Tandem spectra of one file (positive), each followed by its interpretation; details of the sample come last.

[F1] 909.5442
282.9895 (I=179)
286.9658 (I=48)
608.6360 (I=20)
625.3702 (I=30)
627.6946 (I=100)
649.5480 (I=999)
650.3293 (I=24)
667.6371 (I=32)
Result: Likely the lipid PI 38:4 (C47H83O13P, [M+Na]+). Another ion of the same compound would help confirm this. Elutes at 4569 s.

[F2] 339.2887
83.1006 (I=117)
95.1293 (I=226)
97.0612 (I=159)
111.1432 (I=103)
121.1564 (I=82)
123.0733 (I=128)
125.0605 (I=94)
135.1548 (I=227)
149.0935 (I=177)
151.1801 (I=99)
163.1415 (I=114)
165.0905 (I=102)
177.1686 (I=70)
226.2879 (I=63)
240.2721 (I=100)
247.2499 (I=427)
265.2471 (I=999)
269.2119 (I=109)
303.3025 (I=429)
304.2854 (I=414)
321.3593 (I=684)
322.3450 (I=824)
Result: The ion is C21H39O3+. A better scan would help confirm this. Some main peaks are unassigned, so the spectrum may be mixed. Elutes at 4635 s.

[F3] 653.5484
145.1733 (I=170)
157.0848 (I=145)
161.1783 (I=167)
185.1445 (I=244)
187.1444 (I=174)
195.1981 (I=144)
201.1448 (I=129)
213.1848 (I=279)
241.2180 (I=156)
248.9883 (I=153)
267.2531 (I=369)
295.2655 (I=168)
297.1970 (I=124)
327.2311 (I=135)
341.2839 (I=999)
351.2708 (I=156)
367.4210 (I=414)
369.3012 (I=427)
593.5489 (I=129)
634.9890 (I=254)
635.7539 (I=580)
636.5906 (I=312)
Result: Tentative composition C43H73O4+. Elutes at 4838 s.

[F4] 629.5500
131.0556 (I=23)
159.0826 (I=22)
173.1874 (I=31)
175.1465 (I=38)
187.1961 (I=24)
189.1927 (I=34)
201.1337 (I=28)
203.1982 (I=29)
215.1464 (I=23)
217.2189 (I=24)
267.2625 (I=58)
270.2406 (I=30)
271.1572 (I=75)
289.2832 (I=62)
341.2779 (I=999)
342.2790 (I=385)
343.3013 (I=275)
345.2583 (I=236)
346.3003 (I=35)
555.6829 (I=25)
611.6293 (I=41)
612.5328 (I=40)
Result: Tentative composition C41H73O4+. Elutes at 4909 s.

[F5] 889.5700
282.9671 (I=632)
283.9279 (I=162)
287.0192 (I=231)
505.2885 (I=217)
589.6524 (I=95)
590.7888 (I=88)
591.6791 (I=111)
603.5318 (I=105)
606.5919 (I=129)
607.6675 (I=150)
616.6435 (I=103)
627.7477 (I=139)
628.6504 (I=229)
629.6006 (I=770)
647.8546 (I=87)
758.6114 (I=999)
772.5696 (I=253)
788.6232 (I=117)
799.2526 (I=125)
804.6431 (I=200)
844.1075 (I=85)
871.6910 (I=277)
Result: Tentative composition C47H84O13P+. The selected precursor is its M+2 isotope peak. Elutes at 4967 s.

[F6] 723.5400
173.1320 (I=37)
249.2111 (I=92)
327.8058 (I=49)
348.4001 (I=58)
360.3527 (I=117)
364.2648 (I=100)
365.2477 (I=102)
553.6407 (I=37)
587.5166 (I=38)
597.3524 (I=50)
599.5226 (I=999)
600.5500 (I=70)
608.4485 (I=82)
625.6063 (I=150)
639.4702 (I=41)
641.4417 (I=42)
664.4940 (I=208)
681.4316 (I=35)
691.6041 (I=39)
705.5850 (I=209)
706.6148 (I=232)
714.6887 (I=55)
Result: Formula candidates: C39H77N2NaO6P+, score 0.09. Elutes at 4974 s.

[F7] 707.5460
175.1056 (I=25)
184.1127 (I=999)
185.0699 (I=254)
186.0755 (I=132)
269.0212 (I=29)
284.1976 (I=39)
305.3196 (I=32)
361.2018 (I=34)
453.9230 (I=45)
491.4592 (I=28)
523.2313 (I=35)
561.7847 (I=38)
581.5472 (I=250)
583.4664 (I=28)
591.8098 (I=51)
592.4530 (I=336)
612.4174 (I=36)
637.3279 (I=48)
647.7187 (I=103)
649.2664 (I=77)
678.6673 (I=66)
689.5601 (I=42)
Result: Formula candidates: C41H76N2O5P+, score 0.15. Elutes at 4984 s.

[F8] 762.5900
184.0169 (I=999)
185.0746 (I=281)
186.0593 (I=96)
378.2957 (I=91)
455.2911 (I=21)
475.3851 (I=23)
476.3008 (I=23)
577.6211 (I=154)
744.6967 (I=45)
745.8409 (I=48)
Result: Tentative composition C44H81N3O5P+. Another ion of the same compound would help confirm this. Elutes at 5040 s.

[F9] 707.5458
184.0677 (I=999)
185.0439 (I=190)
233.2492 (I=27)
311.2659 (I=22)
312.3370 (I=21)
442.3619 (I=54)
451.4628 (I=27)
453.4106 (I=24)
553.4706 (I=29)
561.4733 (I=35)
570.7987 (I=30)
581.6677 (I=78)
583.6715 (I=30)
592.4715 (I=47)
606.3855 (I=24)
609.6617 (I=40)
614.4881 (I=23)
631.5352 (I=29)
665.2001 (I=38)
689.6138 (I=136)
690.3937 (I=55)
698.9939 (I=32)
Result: Tentative composition C41H76N2O5P+. Some main peaks are unassigned, so the spectrum may be mixed. Elutes at 5047 s.

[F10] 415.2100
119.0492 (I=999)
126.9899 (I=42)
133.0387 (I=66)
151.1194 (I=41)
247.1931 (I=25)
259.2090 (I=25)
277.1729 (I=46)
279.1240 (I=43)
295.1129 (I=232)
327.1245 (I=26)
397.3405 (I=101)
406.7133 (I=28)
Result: Tentative composition C24H31O6+. Elutes at 5153 s.
Peaks: 119.0492 = C8H7O+

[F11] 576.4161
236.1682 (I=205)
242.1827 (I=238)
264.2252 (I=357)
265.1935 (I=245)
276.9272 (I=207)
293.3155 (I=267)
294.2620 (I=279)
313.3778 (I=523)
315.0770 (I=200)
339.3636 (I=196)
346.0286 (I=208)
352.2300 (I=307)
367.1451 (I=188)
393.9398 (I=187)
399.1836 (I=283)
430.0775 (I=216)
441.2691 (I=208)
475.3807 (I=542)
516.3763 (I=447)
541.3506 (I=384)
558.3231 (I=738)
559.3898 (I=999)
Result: Mass differences fit NH3 to 559.3898. Elutes at 5295 s.

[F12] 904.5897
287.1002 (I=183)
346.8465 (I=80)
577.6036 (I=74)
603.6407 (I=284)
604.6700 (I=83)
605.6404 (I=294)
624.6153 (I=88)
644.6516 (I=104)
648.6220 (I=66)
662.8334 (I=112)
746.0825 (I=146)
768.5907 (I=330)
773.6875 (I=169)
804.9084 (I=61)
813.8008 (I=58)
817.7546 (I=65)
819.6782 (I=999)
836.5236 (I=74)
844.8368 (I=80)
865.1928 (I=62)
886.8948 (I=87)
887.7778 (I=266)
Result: Tentative composition C47H87NO13P+. Some main peaks are unassigned, so the spectrum may be mixed. Elutes at 5402 s.

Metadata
Source: Homo sapiens
MS platform: LTQ Orbitrap Velos
Preparation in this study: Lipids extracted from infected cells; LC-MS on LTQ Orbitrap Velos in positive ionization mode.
Sample: treatment: icSARS-CoV delta ORF6 mutant infection; time: 48 h post-infection; dose: MOI 5; method: lipidomics, positive ionization, LTQ Orbitrap Velos; material: cells; strain: 2B4
Data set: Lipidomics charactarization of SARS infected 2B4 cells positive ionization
Keywords: proteomics
